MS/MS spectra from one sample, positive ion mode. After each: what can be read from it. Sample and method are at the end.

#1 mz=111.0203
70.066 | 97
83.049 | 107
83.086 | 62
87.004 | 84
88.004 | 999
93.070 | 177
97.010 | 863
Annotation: No confident formula. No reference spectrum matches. Retention 14.4 min.

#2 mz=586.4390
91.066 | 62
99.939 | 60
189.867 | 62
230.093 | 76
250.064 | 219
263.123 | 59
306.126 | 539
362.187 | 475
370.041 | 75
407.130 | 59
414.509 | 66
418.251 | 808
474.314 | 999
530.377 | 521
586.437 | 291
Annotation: Ion C36H61NO3P+, likely [M+H]+ of C36H60NO3P; structure open. Class: Benzene and substituted derivatives. Confidence 0.80. Retention 15.2 min.
Structure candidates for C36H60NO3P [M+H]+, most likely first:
- 0.11 CCCCN(CCCC)P(=O)(Oc1ccc(C(C)(C)C)cc1C(C)(C)C)Oc1ccc(C(C)(C)C)cc1C(C)(C)C (in silico)
- 0.03 CC(C)(C)c1cc(C(C)(C)C)c(OP(N)(=O)Oc2c(C(C)(C)C)cc(C(C)(C)C)cc2C(C)(C)C)c(C(C)(C)C)c1 (in silico)
- 0.86 not listed
Peak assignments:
- 250.064 = C12H13NO3P+
- 306.126 = C16H21NO3P+
- 362.187 = C20H29NO3P+
- 418.251 = C24H37NO3P+ (C12H24 lost)
- 474.314 = C28H45NO3P+ (C8H16 lost)
- 530.377 = C32H53NO3P+ (C4H8 lost)
- 586.437 = C36H61NO3P+ (precursor)

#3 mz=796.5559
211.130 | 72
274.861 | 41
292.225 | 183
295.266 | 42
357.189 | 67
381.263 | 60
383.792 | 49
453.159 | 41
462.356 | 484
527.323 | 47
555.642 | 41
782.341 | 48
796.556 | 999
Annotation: Tentatively Rhizoleucinoside, CCCCCCCC(CC(=O)NC(CO)CC(C)C)OC(=O)CC(CCCCCCC)OC(=O)CC(CCCCCCC)OC1OC(C)C(O)C(O)C1O or a related isomer (C42H79NO11, [M+Na]+). Class: Fatty Acyls. Confidence 0.66. Retention 14.9 min.
Structure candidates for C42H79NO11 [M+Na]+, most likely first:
- 0.66 Rhizoleucinoside, CCCCCCCC(CC(=O)NC(CO)CC(C)C)OC(=O)CC(CCCCCCC)OC(=O)CC(CCCCCCC)OC1OC(C)C(O)C(O)C1O
- 0.34 not listed
Peak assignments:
- 211.130 = C10H20NaO3+
- 292.225 = C16H31NNaO2+
- 357.189 = C16H30NaO7+
- 462.356 = C26H49NNaO4+
- 527.323 = C28H47O9+
- 796.556 = C42H79NNaO11+ (precursor)

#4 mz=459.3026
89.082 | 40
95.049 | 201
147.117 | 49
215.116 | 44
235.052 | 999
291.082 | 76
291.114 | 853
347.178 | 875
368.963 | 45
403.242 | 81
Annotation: Ion C28H44O3P+, likely [M+H]+ of C28H43O3P; structure open. Class: Benzene and substituted derivatives. Confidence 0.89. Retention 14.9 min.
Structure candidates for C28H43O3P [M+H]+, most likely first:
- 0.49 bis(2,4-ditert-butylphenyl) hydrogen phosphite, CC(C)(C)c1ccc(OP(O)Oc2ccc(C(C)(C)C)cc2C(C)(C)C)c(C(C)(C)C)c1
- 0.03 bis(3,5-ditert-butylphenyl) hydrogen phosphite, CC(C)(C)c1cc(OP(O)Oc2cc(C(C)(C)C)cc(C(C)(C)C)c2)cc(C(C)(C)C)c1
- 0.03 bis(3,4-ditert-butylphenyl) hydrogen phosphite, CC(C)(C)c1ccc(OP(O)Oc2ccc(C(C)(C)C)c(C(C)(C)C)c2)cc1C(C)(C)C
- 0.45 not listed
Peak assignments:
- 147.117 = C11H15+
- 235.052 = C12H12O3P+
- 291.114 = C16H20O3P+ (C12H24 lost)
- 347.178 = C20H28O3P+ (C8H16 lost)

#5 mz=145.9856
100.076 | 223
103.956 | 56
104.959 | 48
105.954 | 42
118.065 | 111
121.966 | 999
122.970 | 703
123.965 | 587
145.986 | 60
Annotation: Likely inorganic or metal-containing ion. Confidence 0.80. Retention 15.3 min.

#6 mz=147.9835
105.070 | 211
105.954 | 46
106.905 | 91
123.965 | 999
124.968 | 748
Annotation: Likely inorganic or metal-containing ion. Confidence 0.80. Retention 15.3 min.

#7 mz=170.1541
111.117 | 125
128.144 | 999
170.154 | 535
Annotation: Ion C10H20NO+, likely [M+H]+ of C10H19NO; structure open. Confidence 0.87. Retention 14.8 min.
Peak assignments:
- 111.117 = C8H15+ (C2H5NO lost)
- 128.144 = C8H18N+ (C2H2O lost)
- 170.154 = C10H20NO+ (precursor)

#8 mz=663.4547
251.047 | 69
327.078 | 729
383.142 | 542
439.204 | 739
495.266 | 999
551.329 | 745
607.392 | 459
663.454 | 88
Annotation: Losses from the precursor: C4H8 to 607.392. Tentative formulas, best first: C42H64O4P+, score 0.59. Top candidate: [M+H]+ of C42H63O4P. Assuming C42H64O4P+: fragment formulas: 607.392 C38H56O4P+, 551.329 C34H48O4P+, 495.266 C30H40O4P+, 439.204 C26H32O4P+, 383.142 C22H24O4P+, 327.078 C18H16O4P+, 251.047 C12H12O4P+. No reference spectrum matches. Retention 14.5 min.

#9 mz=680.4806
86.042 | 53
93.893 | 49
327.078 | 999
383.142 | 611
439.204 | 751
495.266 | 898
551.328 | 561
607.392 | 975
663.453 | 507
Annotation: [M+NH4]+ of C42H63O4P, probably Tris(2,4-di-tert-butylphenyl)phosphate, CC(C)(C)c1ccc(OP(=O)(Oc2ccc(C(C)(C)C)cc2C(C)(C)C)Oc2ccc(C(C)(C)C)cc2C(C)(C)C)c(C(C)(C)C)c1. Class: Organic phosphoric acids and derivatives. Confidence 0.83. Retention 14.5 min.
Structure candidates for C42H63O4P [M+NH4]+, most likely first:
- 0.83 Tris(2,4-di-tert-butylphenyl)phosphate, CC(C)(C)c1ccc(OP(=O)(Oc2ccc(C(C)(C)C)cc2C(C)(C)C)Oc2ccc(C(C)(C)C)cc2C(C)(C)C)c(C(C)(C)C)c1
- 0.17 not listed
Peak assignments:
- 327.078 = C18H16O4P+
- 383.142 = C22H24O4P+
- 439.204 = C26H32O4P+
- 495.266 = C30H40O4P+ (C12H27N lost)
- 551.328 = C34H48O4P+ (C8H19N lost)
- 607.392 = C38H56O4P+ (C4H11N lost)
- 663.453 = C42H64O4P+ (NH3 lost)

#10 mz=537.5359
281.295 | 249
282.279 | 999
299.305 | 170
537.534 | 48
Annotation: Likely N-[2-(hexadecanoylamino)ethyl]hexadecanamide, CCCCCCCCCCCCCCCC(=O)NCCNC(=O)CCCCCCCCCCCCCCC or a close isomer (C34H68N2O2, [M+H]+). Class: Fatty Acyls. Confidence 0.73. Retention 14.9 min.
Structure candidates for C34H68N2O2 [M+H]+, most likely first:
- 0.73 N-[2-(hexadecanoylamino)ethyl]hexadecanamide, CCCCCCCCCCCCCCCC(=O)NCCNC(=O)CCCCCCCCCCCCCCC
- 0.04 2-hexyl-N-[2-(2-hexyldecanoylamino)ethyl]decanamide, CCCCCCCCC(CCCCCC)C(=O)NCCNC(=O)C(CCCCCC)CCCCCCCC
- 0.23 not listed
Peak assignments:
- 281.295 = C18H37N2+
- 282.279 = C18H36NO+
- 299.305 = C18H39N2O+
- 537.534 = C34H69N2O2+ (precursor)

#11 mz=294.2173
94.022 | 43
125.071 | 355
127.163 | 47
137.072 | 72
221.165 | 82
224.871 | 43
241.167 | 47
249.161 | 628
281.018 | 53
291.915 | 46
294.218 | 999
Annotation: Losses from the precursor: C2H7N to 249.161. By mass alone: 125.071 C6H9N2O+. Tentative formulas, best first: C16H28N3O2+, score 0.23. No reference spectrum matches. Retention 14.9 min.

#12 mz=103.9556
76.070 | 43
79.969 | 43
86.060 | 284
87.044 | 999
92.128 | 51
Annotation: No confident formula. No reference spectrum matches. Retention 15.0 min.

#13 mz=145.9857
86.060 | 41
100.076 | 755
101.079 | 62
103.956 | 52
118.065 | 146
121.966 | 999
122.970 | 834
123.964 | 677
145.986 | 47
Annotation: Likely inorganic or metal-containing ion. Confidence 0.80. Retention 14.8 min.

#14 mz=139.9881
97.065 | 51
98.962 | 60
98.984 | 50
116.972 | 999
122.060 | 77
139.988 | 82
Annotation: No confident formula. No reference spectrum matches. Retention 14.3 min.

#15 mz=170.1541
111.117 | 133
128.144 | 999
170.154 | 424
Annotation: Ion C10H20NO+, likely [M+H]+ of C10H19NO; structure open. Confidence 0.84. Retention 15.2 min.
Structure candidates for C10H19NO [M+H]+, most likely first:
- 0.12 N-oct-7-enylacetamide, C=CCCCCCCNC(C)=O
- 0.88 not listed
Peak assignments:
- 111.117 = C8H15+ (C2H5NO lost)
- 128.144 = C8H18N+ (C2H2O lost)
- 170.154 = C10H20NO+ (precursor)

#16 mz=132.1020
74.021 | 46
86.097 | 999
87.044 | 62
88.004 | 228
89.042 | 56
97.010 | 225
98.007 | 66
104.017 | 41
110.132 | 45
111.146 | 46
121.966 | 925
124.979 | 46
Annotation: Tentatively Leucine, CC(C)CC(N)C(=O)O or a related isomer (C6H13NO2, [M+H]+). Much of the strong signal is not assigned to this ion. Retention 14.9 min.

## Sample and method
Species: Solanum lycopersicum
Instrument: Q Exactive
Preparation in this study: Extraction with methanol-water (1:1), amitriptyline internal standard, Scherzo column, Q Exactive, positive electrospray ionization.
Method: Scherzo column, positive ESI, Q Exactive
Extract: methanol-water (1:1)
Material: Locular Tissue
Dataset: Tomato Endophyte Positive Mode
